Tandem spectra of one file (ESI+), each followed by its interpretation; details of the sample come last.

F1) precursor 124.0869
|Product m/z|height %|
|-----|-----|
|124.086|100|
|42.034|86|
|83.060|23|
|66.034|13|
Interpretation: Likely formula C6H9N3 ([M+H]+, ion C6H10N3+). Confidence 0.86. Retention time: 4208 s.
Chance of each structure for C6H9N3 [M+H]+: 2,4,6-trimethyl-1,3,5-triazine, Cc1nc(C)nc(C)n1: 16% | other: 84%
Peak formulas, by exact mass: 124.086 precursor | 83.060 C4H7N2+ | 66.034 C4H4N+ | 42.034 C2H4N+

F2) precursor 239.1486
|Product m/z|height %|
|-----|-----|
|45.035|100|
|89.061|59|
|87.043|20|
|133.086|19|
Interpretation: [M+H]+ of C10H22O6; probably pentaethylene glycol, OCCOCCOCCOCCOCCO or a near isomer. Likely class: Organooxygen compounds. Confidence 0.80. Retention time: 4210 s.
Chance of each structure for C10H22O6 [M+H]+: pentaethylene glycol, OCCOCCOCCOCCOCCO: 33% | other: 67%
Peak formulas, by exact mass: 133.086 C6H13O3+ | 89.061 C4H9O2+ | 87.043 C4H7O2+ | 45.035 C2H5O+

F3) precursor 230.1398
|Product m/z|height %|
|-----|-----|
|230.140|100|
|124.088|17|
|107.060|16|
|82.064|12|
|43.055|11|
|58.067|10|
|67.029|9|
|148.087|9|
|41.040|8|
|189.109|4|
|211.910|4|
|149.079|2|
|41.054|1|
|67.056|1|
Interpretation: Tentative composition C12H16N5+. Likely class: Diazines. A better scan would help confirm this. Confidence 0.90. Retention time: 4217 s.
Peak formulas, by exact mass: 230.140 precursor | 148.087 C8H10N3+ | 107.060 C6H7N2+ | 82.064 C5H8N+ | 67.029 C3H3N2+ | 43.055 C3H7+

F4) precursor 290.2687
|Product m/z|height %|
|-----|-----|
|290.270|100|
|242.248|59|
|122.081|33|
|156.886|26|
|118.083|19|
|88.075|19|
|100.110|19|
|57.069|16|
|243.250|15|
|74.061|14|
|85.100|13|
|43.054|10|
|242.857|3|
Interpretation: Likely formula C16H35NO3 ([M+H]+, ion C16H36NO3+). Confidence 0.82. Retention time: 4221 s.
Peak formulas, by exact mass: 290.270 precursor | 242.248 C15H32NO+ | 122.081 C4H12NO3+ | 88.075 C4H10NO+ | 85.100 C6H13+ | 74.061 C3H8NO+ | 43.054 C3H7+

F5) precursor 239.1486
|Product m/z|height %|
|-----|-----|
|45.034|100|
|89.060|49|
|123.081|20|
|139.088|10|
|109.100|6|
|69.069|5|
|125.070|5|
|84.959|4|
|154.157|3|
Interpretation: [M+H]+ of C10H22O6, probably pentaethylene glycol, OCCOCCOCCOCCOCCO. Likely class: Organooxygen compounds. Confidence 0.79. Retention time: 4242 s.
Chance of each structure for C10H22O6 [M+H]+: pentaethylene glycol, OCCOCCOCCOCCOCCO: 79% | other: 21%
Peak formulas, by exact mass: 123.081 C8H11O+ | 109.100 C8H13+ | 89.060 C4H9O2+ | 69.069 C5H9+ | 45.034 C2H5O+

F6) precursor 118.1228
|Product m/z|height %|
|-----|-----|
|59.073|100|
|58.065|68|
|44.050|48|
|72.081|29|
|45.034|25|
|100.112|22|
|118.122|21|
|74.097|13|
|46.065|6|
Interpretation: [M+H]+ of C6H15NO, probably N,N-Diethylethanolamine, CCN(CC)CCO. Likely class: Organonitrogen compounds. Confidence 0.80. Retention time: 4245 s.
Chance of each structure for C6H15NO [M+H]+: N,N-Diethylethanolamine, CCN(CC)CCO: 80% | other: 20%
Peak formulas, by exact mass: 118.122 precursor | 100.112 C6H14N+ | 74.097 C4H12N+ | 72.081 C4H10N+ | 58.065 C3H8N+ | 46.065 C2H8N+ | 45.034 C2H5O+ | 44.050 C2H6N+

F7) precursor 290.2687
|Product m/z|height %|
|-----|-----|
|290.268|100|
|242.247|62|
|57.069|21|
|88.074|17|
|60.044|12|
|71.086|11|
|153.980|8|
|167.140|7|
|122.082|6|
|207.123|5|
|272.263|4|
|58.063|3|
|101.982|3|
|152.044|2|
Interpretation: Tentatively N,N-bis(2-hydroxyethyl)dodecan-1-amine oxide, CCCCCCCCCCCC[N+]([O-])(CCO)CCO or a related isomer (C16H35NO3, [M+H]+). Confidence 0.64. Retention time: 4252 s.
Chance of each structure for C16H35NO3 [M+H]+: N,N-bis(2-hydroxyethyl)dodecan-1-amine oxide, CCCCCCCCCCCC[N+]([O-])(CCO)CCO: 64% | other: 36%
Peak formulas, by exact mass: 290.268 precursor | 242.247 C15H32NO+ | 122.082 C4H12NO3+ | 71.086 C5H11+ | 60.044 C2H6NO+ | 57.069 C4H9+

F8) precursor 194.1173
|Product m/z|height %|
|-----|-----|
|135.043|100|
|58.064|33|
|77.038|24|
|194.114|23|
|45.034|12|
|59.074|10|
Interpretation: Tentatively (4-carboxyphenyl)methyl-trimethylazanium, C[N+](C)(C)Cc1ccc(C(=O)O)cc1 (C11H16NO2, [M]+). Confidence 0.55. Retention time: 4259 s.
Chance of each structure for C11H16NO2 [M]+: (4-carboxyphenyl)methyl-trimethylazanium, C[N+](C)(C)Cc1ccc(C(=O)O)cc1: 55% | (3-carboxyphenyl)methyl-trimethylazanium, C[N+](C)(C)Cc1cccc(C(=O)O)c1: 6% | other: 39%
Peak formulas, by exact mass: 135.043 C8H7O2+ | 77.038 C6H5+ | 45.034 C2H5O+

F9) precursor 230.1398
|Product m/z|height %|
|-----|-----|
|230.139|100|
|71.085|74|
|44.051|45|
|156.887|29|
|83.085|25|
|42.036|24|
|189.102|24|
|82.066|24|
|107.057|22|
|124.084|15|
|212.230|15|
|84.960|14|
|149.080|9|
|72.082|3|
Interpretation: Tentative composition C12H16N5+. A better scan would help confirm this. Retention time: 4273 s.

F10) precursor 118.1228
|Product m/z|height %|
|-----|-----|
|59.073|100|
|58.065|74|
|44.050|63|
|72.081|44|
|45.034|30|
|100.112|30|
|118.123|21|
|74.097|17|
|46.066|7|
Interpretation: [M+H]+ of C6H15NO, probably N,N-Diethylethanolamine, CCN(CC)CCO. Likely class: Organonitrogen compounds. Confidence 0.80. Retention time: 4277 s.
Chance of each structure for C6H15NO [M+H]+: N,N-Diethylethanolamine, CCN(CC)CCO: 80% | other: 20%
Peak formulas, by exact mass: 118.123 precursor | 100.112 C6H14N+ | 74.097 C4H12N+ | 72.081 C4H10N+ | 58.065 C3H8N+ | 46.066 C2H8N+ | 45.034 C2H5O+ | 44.050 C2H6N+

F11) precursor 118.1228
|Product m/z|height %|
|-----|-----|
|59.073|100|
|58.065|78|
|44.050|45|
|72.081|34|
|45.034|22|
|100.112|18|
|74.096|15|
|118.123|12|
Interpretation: [M+H]+ of C6H15NO, probably N,N-Diethylethanolamine, CCN(CC)CCO. Confidence 0.80. Retention time: 4308 s.
Chance of each structure for C6H15NO [M+H]+: N,N-Diethylethanolamine, CCN(CC)CCO: 80% | other: 20%
Peak formulas, by exact mass: 118.123 precursor | 100.112 C6H14N+ | 74.096 C4H12N+ | 72.081 C4H10N+ | 58.065 C3H8N+ | 45.034 C2H5O+ | 44.050 C2H6N+

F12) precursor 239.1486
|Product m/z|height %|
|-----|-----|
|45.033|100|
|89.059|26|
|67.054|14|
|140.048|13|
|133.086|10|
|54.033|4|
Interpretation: [M+H]+ of C10H22O6; probably pentaethylene glycol, OCCOCCOCCOCCOCCO or a near isomer. Likely class: Organooxygen compounds. Confidence 0.78. Retention time: 4311 s.
Chance of each structure for C10H22O6 [M+H]+: pentaethylene glycol, OCCOCCOCCOCCOCCO: 32% | other: 68%
Peak formulas, by exact mass: 133.086 C6H13O3+ | 89.059 C4H9O2+ | 67.054 C5H7+ | 45.033 C2H5O+

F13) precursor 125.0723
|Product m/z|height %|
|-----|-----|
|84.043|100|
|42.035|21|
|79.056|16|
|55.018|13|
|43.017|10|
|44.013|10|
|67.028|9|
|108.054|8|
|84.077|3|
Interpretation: Fragments with one fitting formula: 55.018 C3H3O+. Retention time: 4326 s.

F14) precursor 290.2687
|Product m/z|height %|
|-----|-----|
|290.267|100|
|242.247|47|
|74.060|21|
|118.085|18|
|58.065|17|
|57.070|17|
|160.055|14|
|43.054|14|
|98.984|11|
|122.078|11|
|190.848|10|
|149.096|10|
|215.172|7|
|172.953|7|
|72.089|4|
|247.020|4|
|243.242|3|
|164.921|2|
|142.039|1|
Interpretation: Likely formula C16H35NO3 ([M+H]+, ion C16H36NO3+). Confidence 0.82. Retention time: 4327 s.
Chance of each structure: 16-hydroxypalmitic acid, O=C(O)CCCCCCCCCCCCCCCO as [M+NH4]+: 13% | N,N-bis(2-hydroxyethyl)dodecan-1-amine oxide, CCCCCCCCCCCC[N+]([O-])(CCO)CCO as [M+H]+: 5% | hydroxyhexadecanoate, CCCCCCCCCCCCCCC(O)C(=O)O as [M+NH4]+: 4% | other: 78%
Peak formulas, by exact mass: 290.267 precursor | 242.247 C15H32NO+ | 74.060 C3H8NO+ | 58.065 C3H8N+ | 57.070 C4H9+ | 43.054 C3H7+

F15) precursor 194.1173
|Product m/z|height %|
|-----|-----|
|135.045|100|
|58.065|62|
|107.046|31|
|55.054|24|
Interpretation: Tentatively (4-carboxyphenyl)methyl-trimethylazanium, C[N+](C)(C)Cc1ccc(C(=O)O)cc1 (C11H16NO2, [M]+). Confidence 0.57. Retention time: 4335 s.
Chance of each structure for C11H16NO2 [M]+: (4-carboxyphenyl)methyl-trimethylazanium, C[N+](C)(C)Cc1ccc(C(=O)O)cc1: 57% | (3-carboxyphenyl)methyl-trimethylazanium, C[N+](C)(C)Cc1cccc(C(=O)O)c1: 6% | other: 37%
Peak formulas, by exact mass: 135.045 C8H7O2+ | 58.065 C3H8N+ | 55.054 C4H7+

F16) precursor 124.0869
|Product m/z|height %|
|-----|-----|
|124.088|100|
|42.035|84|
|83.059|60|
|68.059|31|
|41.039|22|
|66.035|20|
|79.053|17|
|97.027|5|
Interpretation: The ion is C6H10N3+. Likely class: Organonitrogen compounds. A better scan would help confirm this. Confidence 0.98. Retention time: 4336 s.
Peak formulas, by exact mass: 124.088 precursor | 66.035 C4H4N+ | 42.035 C2H4N+ | 41.039 C3H5+

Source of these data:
Organism or sample type: Homo sapiens
Instrument: 6545 Q-TOF LC/MS
Dose: 5 uL injection
Title: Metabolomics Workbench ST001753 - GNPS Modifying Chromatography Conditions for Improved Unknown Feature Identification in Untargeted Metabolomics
